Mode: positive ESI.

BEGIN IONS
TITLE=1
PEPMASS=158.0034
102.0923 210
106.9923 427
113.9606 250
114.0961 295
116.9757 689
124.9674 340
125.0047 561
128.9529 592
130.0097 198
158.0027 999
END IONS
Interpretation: Likely inorganic or metal-containing ion. Confidence 0.80. Eluted at 173 s.

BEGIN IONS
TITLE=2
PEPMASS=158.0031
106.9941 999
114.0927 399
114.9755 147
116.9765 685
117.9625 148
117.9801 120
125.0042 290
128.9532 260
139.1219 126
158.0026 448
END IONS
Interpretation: Likely inorganic or metal-containing ion. This scan alone may not settle the call. Confidence 0.74. Eluted at 180 s.

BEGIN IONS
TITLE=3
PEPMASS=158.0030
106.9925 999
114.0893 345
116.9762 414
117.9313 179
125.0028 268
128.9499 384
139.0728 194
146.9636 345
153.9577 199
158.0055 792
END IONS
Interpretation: Likely inorganic or metal-containing ion. This scan alone may not settle the call. Confidence 0.73. Eluted at 161 s.

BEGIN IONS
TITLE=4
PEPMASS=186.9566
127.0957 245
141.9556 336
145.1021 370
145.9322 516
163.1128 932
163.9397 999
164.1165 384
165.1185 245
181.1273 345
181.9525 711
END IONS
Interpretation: Not annotated. Eluted at 187 s.

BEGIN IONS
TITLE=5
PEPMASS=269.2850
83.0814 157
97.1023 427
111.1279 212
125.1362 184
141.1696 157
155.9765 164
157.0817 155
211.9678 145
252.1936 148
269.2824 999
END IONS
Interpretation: Likely formula C18H36O ([M+H]+, ion C18H37O+). Much of the strong signal is not assigned to this ion. Eluted at 189 s.

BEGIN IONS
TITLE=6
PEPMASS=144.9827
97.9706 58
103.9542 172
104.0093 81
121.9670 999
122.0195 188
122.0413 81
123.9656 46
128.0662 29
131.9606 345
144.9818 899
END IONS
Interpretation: Reads as chromium adduct ion (CrC2H7NO3+). Confidence 0.86. Eluted at 174 s.

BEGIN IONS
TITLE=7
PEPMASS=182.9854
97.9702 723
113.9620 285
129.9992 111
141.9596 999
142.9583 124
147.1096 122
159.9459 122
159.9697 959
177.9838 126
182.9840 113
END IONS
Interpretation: Likely inorganic or metal-containing ion. Confidence 0.80. Eluted at 174 s.

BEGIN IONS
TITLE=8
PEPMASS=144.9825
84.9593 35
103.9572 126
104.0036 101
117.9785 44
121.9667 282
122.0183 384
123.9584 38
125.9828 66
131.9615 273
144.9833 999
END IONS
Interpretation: Reads as iron adduct ion (FeC3H7NO2+). This scan alone may not settle the call. Confidence 0.94. Eluted at 170 s.

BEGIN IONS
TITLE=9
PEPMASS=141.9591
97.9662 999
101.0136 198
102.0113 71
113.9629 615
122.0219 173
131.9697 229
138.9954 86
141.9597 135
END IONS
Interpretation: Likely inorganic or metal-containing ion. Confidence 0.80. Eluted at 165 s.

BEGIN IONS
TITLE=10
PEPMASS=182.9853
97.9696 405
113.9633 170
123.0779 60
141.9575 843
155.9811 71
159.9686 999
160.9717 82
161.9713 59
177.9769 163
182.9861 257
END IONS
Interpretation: Likely inorganic or metal-containing ion. Confidence 0.80. Eluted at 170 s.

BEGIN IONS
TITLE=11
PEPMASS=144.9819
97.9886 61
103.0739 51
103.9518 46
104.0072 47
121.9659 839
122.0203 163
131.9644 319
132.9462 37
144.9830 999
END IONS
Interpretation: Likely inorganic or metal-containing ion. This scan alone may not settle the call. Confidence 0.76. Eluted at 164 s.

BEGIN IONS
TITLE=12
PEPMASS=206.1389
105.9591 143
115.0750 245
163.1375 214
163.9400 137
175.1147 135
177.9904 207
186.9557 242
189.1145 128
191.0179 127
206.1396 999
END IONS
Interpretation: Ion formula probably C9H20NO4+. Much of the strong signal is not assigned to this ion. Eluted at 187 s.

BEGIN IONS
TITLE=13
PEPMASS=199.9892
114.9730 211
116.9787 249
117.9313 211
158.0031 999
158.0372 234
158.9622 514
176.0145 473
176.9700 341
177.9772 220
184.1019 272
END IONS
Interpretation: No confident match or formula. Eluted at 185 s.

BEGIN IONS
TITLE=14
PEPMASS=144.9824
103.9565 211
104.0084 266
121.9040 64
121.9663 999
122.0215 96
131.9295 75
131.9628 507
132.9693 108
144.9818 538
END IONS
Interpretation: Reads as iron adduct ion (FeC3H7NO2+). Confidence 0.96. Eluted at 183 s.

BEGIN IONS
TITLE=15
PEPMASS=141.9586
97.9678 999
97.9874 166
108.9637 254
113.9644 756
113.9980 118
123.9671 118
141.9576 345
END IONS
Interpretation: Likely inorganic or metal-containing ion. This scan alone may not settle the call. Confidence 0.76. Eluted at 169 s.

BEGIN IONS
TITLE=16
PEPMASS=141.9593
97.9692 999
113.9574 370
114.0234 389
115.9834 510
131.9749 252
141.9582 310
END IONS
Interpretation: Likely inorganic or metal-containing ion. This scan alone may not settle the call. Confidence 0.76. Eluted at 168 s.

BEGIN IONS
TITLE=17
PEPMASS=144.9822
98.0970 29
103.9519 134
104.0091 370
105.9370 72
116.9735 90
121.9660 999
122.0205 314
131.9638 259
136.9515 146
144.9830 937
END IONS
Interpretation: Reads as iron adduct ion (FeC3H7NO2+). Confidence 0.96. Eluted at 179 s.

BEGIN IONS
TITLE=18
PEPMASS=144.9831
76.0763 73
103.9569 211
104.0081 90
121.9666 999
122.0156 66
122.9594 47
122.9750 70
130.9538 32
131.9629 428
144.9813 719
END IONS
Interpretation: Reads as chromium adduct ion (CrC2H7NO3+). Confidence 0.86. Eluted at 182 s.

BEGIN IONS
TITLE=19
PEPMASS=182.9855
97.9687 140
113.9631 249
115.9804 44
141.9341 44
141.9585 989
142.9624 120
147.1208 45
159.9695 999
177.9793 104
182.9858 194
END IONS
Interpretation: Likely inorganic or metal-containing ion. Confidence 0.80. Eluted at 169 s.

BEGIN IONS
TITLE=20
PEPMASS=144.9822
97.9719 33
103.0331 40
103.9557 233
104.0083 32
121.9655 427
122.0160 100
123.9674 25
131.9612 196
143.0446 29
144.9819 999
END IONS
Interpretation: Likely inorganic or metal-containing ion. Confidence 0.80. Eluted at 160 s.

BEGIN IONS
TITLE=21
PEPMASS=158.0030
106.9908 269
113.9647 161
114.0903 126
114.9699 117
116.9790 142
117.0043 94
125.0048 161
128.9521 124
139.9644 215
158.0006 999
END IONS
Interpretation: Likely inorganic or metal-containing ion. This scan alone may not settle the call. Confidence 0.78. Eluted at 175 s.

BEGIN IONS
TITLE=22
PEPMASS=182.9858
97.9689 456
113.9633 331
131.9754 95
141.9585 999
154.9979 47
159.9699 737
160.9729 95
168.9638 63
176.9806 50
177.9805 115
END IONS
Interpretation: Likely inorganic or metal-containing ion. Confidence 0.80. Eluted at 177 s.

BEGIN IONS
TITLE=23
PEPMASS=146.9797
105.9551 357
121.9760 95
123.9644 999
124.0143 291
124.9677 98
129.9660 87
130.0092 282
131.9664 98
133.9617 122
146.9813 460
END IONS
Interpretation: Likely inorganic or metal-containing ion. Confidence 0.80. Eluted at 189 s.

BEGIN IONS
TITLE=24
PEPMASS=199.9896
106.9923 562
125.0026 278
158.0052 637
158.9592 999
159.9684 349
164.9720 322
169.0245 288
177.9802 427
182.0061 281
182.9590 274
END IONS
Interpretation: No confident match or formula. Eluted at 171 s.

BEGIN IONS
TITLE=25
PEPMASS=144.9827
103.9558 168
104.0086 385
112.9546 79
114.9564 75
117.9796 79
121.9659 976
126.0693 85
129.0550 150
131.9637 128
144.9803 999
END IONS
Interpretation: Reads as iron adduct ion (FeC3H7NO2+). This scan alone may not settle the call. Confidence 0.94. Eluted at 173 s.

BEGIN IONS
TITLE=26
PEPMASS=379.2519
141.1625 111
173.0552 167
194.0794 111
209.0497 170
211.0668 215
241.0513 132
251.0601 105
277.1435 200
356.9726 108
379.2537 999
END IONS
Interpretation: Not annotated. Eluted at 181 s.

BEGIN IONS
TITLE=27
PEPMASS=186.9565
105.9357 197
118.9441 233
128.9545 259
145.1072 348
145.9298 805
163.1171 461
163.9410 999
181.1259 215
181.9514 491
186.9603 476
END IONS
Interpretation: No annotation. Eluted at 176 s.

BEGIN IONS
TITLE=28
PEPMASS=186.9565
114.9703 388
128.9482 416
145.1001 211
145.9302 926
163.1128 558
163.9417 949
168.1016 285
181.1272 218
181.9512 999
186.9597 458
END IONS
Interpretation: Unassigned. Eluted at 180 s.

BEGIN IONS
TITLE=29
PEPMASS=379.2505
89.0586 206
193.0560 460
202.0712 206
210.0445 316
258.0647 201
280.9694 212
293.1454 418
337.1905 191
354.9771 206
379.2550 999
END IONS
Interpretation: No annotation. Eluted at 179 s.

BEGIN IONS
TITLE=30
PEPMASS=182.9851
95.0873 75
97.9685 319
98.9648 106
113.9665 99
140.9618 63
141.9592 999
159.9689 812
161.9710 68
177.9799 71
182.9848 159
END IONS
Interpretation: Likely inorganic or metal-containing ion. Confidence 0.80. Eluted at 176 s.

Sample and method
Instrument: maXis
Method: C18 reverse phase, ESI positive, maXis
Run type: blank
Title: Children Saliva
